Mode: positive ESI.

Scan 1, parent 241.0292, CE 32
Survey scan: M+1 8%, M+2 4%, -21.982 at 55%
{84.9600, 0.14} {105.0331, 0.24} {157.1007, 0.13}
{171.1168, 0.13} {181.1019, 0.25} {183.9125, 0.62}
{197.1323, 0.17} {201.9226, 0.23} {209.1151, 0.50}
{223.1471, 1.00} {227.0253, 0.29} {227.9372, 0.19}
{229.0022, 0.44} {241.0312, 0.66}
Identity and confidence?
The ion is C12H10NaO2S+. This ion alone may not settle the call. Much of the strong signal is not assigned to this ion. Elutes at 10.1 min.

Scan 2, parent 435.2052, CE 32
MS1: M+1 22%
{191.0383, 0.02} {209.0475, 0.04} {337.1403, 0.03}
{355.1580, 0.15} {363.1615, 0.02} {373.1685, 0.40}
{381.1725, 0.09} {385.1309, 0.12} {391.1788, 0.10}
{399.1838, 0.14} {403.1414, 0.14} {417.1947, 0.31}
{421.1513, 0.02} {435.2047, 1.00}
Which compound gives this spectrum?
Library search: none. No confident formula. Precursor loses H2O to 417.1947, 2 H2O to 399.1838. Elutes at 10.1 min.

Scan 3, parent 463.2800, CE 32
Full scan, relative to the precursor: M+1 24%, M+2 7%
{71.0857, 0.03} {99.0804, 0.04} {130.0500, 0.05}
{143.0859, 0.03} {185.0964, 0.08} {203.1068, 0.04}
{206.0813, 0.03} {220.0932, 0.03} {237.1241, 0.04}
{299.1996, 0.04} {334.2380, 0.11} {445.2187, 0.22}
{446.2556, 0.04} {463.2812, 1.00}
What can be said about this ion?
Ion formula probably C25H39N2O6+. This ion alone may not settle the call. Elutes at 10.1 min.
Peaks: 71.0857 = C5H11+; 99.0804 = C6H11O+; 130.0500 = C5H8NO3+; 143.0859 = C11H11+; 185.0964 = C13H13O+; 203.1068 = C13H15O2+; 206.0813 = C11H12NO3+; 237.1241 = C12H17N2O3+; 334.2380 = C20H32NO3+; 446.2556 = C25H36NO6+ (NH3 lost); 463.2812 = precursor

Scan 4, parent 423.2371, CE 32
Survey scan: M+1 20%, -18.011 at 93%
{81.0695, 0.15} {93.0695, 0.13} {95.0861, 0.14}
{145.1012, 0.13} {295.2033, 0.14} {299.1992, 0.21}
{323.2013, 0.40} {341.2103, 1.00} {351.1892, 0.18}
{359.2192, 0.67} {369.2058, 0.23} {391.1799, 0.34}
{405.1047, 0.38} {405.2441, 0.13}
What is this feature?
Ion formula probably C23H35O7+. Elutes at 10.1 min.
Peaks: 81.0695 = C6H9+; 93.0695 = C7H9+; 95.0861 = C7H11+; 145.1012 = C11H13+; 323.2013 = C22H27O2+; 341.2103 = C22H29O3+ (CH6O4 lost); 369.2058 = C23H29O4+ (3 H2O lost)

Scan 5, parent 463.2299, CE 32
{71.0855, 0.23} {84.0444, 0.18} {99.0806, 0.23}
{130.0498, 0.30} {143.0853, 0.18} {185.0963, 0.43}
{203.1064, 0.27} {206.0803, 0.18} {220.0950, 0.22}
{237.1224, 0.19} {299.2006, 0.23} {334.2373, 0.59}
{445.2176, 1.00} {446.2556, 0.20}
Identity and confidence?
Ion C23H36NaO8+, likely [M+Na]+ of C23H36O8; structure open. The spectrum may be mixed. Elutes at 10.1 min.

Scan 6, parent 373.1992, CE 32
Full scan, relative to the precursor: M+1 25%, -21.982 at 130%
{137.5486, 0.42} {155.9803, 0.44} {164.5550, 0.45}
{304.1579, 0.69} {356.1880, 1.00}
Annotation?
The ion is C20H30NaO5+. A better scan would help confirm this. Much of the strong signal is not assigned to this ion. Elutes at 10.1 min.

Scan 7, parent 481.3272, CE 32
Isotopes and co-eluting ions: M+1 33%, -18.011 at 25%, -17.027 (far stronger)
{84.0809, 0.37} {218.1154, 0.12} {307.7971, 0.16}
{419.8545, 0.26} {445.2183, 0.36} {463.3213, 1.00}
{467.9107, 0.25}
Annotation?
The ion is C26H45N2O6+. This ion alone may not settle the call. Elutes at 10.1 min.

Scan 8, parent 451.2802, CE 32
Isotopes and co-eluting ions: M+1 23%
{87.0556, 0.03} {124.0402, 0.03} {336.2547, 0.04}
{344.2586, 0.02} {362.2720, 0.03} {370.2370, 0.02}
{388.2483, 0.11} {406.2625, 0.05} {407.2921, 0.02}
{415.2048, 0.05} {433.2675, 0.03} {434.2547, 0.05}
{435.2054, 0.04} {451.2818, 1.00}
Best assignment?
Ion C24H39N2O6+, likely [M+H]+ of C24H38N2O6; structure open. Elutes at 10.2 min.
Possible structures for C24H38N2O6 [M+H]+ (probability): CCCCCC(=O)C=CC1CCC(=O)C1CCCCCCC(=O)NC(CC(N)=O)C(=O)O (in silico) (0.14); something else (0.86)
Peaks: 87.0556 = C3H7N2O+; 124.0402 = C6H6NO2+; 336.2547 = C20H34NO3+; 344.2586 = C22H34NO2+; 370.2370 = C23H32NO3+ (CH7NO3 lost); 388.2483 = C23H34NO4+ (CH5NO2 lost); 407.2921 = C23H39N2O4+ (CO2 lost); 434.2547 = C24H36NO6+ (NH3 lost); 451.2818 = precursor

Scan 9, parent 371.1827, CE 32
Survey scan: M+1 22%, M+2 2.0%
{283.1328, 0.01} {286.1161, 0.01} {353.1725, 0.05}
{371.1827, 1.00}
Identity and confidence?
Ion C20H28NaO5+, likely [M+Na]+ of C20H28O5; structure open. Elutes at 10.2 min.
Possible structures for C20H28O5 [M+Na]+ (probability): Isocohumulone, CC(C)=CCC(=O)C1(O)C(O)=C(C(=O)C(C)C)C(=O)C1CC=C(C)C (0.10); something else (0.90)
Peaks: 283.1328 = C18H19O3+ (C2H9NaO2 lost); 353.1725 = C20H26NaO4+ (H2O lost); 371.1827 = precursor

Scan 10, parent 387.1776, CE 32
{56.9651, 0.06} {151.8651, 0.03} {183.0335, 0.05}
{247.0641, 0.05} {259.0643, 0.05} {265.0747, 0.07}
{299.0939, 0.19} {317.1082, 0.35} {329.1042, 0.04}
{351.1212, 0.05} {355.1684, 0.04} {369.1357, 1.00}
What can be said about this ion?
Ion formula probably C20H28NaO6+. A better scan would help confirm this. The spectrum may be mixed. Elutes at 10.2 min.

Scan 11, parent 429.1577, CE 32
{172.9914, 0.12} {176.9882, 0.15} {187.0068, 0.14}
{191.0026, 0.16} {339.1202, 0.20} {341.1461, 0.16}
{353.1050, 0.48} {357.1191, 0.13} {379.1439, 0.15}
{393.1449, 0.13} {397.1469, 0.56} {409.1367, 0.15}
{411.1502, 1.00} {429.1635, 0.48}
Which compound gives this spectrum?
Probably not a sample metabolite as such: iron adduct ion, FeC14H35N3O6S+. The spectrum may be mixed. Elutes at 10.2 min.

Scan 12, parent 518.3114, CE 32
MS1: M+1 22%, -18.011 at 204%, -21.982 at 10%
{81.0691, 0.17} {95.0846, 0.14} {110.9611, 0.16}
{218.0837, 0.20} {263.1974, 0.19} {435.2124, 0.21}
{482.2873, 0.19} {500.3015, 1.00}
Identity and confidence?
Ion C29H44NO7+, likely [M+H]+ of C29H43NO7; structure open. A better scan would help confirm this. Elutes at 10.2 min.
Peaks: 81.0691 = C6H9+; 500.3015 = C29H42NO6+ (H2O lost)

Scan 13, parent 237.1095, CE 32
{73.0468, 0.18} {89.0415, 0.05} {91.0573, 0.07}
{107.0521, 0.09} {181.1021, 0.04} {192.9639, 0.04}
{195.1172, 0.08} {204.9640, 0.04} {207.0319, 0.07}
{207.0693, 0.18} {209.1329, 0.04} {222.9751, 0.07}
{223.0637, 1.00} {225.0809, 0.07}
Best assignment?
Reads as siloxane background ion. The spectrum may be mixed. Elutes at 10.2 min.

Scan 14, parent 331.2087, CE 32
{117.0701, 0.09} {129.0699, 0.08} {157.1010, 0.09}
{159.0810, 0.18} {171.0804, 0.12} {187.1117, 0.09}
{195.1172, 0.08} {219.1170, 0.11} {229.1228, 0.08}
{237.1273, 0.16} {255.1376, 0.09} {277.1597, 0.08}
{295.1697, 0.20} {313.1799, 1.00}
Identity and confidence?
Probably not a sample metabolite as such: calcium adduct ion, CaC15H35N2OS+. The spectrum may be mixed. Elutes at 10.2 min.

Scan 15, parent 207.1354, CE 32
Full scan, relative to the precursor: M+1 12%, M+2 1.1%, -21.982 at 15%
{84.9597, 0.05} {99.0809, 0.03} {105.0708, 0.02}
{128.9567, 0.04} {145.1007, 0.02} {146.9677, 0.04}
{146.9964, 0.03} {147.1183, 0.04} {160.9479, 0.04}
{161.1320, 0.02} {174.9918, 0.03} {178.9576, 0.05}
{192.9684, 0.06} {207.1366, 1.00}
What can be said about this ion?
Ion formula probably C11H20NaO2+. This ion alone may not settle the call. Elutes at 10.2 min.

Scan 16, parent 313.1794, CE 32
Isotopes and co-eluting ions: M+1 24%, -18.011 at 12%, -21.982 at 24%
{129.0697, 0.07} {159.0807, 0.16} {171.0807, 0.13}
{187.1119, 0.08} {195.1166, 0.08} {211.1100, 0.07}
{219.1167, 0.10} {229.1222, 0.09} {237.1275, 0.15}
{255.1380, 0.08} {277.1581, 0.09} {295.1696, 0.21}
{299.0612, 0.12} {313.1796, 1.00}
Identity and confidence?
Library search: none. No confident formula. Precursor loses H2O to 295.1696, 2 H2O to 277.1581. Small ions: 129.0697 C10H9+. Elutes at 10.2 min.

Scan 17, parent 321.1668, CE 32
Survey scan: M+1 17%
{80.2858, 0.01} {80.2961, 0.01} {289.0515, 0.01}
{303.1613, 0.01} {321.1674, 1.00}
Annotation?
Ion formula probably C16H26NaO5+. A better scan would help confirm this. Elutes at 10.2 min.

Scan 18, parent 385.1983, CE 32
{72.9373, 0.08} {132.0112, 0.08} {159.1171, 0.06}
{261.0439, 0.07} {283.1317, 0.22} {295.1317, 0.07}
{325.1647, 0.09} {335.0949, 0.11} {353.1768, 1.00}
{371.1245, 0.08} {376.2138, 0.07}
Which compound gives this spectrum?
Ion formula probably C21H30NaO5+. A better scan would help confirm this. The spectrum may be mixed. Elutes at 10.3 min.

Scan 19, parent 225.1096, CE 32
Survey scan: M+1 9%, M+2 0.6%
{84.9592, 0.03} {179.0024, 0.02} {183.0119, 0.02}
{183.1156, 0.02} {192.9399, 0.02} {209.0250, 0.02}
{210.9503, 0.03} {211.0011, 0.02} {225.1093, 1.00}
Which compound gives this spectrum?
Ion formula probably C10H18NaO4+. This ion alone may not settle the call. Elutes at 10.3 min.

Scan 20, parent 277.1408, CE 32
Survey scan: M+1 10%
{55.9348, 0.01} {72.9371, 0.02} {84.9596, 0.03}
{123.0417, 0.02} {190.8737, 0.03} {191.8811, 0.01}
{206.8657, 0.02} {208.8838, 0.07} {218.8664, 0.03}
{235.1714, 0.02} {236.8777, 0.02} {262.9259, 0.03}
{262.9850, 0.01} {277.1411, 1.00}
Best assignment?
Reads as inorganic or metal-containing ion. Elutes at 10.3 min.

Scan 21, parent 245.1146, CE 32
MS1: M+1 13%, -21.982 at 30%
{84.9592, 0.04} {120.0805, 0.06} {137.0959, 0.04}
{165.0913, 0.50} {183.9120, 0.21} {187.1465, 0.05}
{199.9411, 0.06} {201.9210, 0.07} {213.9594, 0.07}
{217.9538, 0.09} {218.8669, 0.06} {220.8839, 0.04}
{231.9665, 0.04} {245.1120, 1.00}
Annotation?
Reads as inorganic or metal-containing ion. A better scan would help confirm this. Elutes at 10.3 min.

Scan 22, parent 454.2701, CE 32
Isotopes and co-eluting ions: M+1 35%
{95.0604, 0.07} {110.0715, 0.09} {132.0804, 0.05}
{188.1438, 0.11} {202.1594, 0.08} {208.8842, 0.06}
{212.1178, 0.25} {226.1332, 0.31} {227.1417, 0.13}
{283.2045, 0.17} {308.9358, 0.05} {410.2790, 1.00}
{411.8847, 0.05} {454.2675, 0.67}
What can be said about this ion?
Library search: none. Tentative formulas, best first: C26H36N3O4+ (77% of fragment height). Top candidate: [M+H]+ of C26H35N3O4. Under C26H36N3O4+: assigned ions: 410.2790 C25H36N3O2+, 226.1332 C14H16N3+, 212.1178 C13H14N3+, 202.1594 C14H20N+, 188.1438 C13H18N+, 132.0804 C9H10N+, 110.0715 C5H8N3+, 95.0604 C5H7N2+. Elutes at 10.3 min.

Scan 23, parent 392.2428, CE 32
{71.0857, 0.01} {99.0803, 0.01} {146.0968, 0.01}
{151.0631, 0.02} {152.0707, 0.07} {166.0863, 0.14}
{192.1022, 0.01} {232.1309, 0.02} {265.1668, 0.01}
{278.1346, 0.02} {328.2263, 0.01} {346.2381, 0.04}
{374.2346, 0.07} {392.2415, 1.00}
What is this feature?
Ion C22H34NO5+, likely [M+H]+ of C22H33NO5; structure open. The spectrum may be mixed. Elutes at 10.3 min.
Peaks: 71.0857 = C5H11+; 99.0803 = C6H11O+; 146.0968 = C10H12N+; 151.0631 = C8H9NO2+•; 152.0707 = C8H10NO2+; 166.0863 = C9H12NO2+; 192.1022 = C11H14NO2+; 328.2263 = C21H30NO2+ (CH2O2 + H2O lost); 346.2381 = C21H32NO3+ (CH2O2 lost); 392.2415 = precursor

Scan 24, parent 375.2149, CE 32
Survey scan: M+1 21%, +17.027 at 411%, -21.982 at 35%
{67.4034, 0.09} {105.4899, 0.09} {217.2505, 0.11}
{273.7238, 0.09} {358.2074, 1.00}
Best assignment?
The ion is C20H32NaO5+. A better scan would help confirm this. Much of the strong signal is not assigned to this ion. Elutes at 10.3 min.

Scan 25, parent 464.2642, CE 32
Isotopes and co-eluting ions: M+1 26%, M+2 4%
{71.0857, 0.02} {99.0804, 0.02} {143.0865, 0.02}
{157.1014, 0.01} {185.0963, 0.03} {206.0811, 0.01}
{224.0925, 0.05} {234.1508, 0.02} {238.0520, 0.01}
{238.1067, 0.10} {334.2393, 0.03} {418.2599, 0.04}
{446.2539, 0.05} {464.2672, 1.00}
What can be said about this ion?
Ion formula probably C25H38NO7+. Elutes at 10.3 min.
Peaks: 71.0857 = C5H11+; 99.0804 = C6H11O+; 143.0865 = C11H11+; 157.1014 = C12H13+; 185.0963 = C13H13O+; 206.0811 = C11H12NO3+; 224.0925 = C11H14NO4+; 238.1067 = C12H16NO4+; 418.2599 = C24H36NO5+ (CH2O2 lost); 446.2539 = C25H36NO6+ (H2O lost); 464.2672 = precursor

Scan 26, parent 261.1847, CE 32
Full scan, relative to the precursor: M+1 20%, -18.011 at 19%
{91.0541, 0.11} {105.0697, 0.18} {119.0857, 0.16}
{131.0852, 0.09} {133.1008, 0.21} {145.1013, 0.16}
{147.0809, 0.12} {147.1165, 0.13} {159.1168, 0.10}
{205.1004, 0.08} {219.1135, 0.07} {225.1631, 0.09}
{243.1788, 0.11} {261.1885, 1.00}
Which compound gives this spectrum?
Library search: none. Tentative formulas, best first: C17H25O2+ (82% of fragment height). Under C17H25O2+: peaks explained: 225.1631 C17H21+, 159.1168 C12H15+, 147.1165 C11H15+, 147.0809 C10H11O+, 145.1013 C11H13+, 133.1008 C10H13+, 131.0852 C10H11+, 119.0857 C9H11+, 105.0697 C8H9+, 91.0541 C7H7+. Precursor loses 2 H2O to 225.1631. Elutes at 10.3 min.

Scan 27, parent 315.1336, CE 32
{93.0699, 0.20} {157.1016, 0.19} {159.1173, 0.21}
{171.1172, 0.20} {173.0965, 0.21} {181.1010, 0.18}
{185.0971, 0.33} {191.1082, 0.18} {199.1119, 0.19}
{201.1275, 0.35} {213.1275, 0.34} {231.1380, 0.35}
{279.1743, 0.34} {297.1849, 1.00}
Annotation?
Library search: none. No confident formula. Small ions: 171.1172 C13H15+, 159.1173 C12H15+, 157.1016 C12H13+, 93.0699 C7H9+. The spectrum may be mixed. Elutes at 10.3 min.

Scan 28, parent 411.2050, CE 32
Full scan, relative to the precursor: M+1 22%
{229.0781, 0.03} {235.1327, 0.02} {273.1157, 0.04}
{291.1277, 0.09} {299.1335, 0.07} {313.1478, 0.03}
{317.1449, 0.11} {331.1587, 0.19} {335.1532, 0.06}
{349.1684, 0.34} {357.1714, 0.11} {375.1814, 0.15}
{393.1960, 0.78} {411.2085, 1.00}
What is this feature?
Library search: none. No confident formula. Elutes at 10.3 min.

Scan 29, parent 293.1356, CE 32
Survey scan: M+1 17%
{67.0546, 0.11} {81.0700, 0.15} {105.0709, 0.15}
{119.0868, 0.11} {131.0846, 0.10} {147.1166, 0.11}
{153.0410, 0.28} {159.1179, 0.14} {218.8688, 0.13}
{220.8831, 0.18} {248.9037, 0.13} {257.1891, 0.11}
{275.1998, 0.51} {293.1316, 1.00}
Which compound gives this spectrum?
Reads as inorganic or metal-containing ion. A better scan would help confirm this. Elutes at 10.4 min.

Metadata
Mass spectrometer: Thermo Q Exactive HF-X Orbitrap
Study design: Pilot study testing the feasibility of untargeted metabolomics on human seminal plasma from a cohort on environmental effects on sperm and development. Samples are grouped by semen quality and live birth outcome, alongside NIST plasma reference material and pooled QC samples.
Run type: pooled QC
Sample metadata: chromatography: Reversed phase; Acquity UPLC HSS T3 C18 (100 x 2.1mm, 1.8um); material: Seminal plasma
Data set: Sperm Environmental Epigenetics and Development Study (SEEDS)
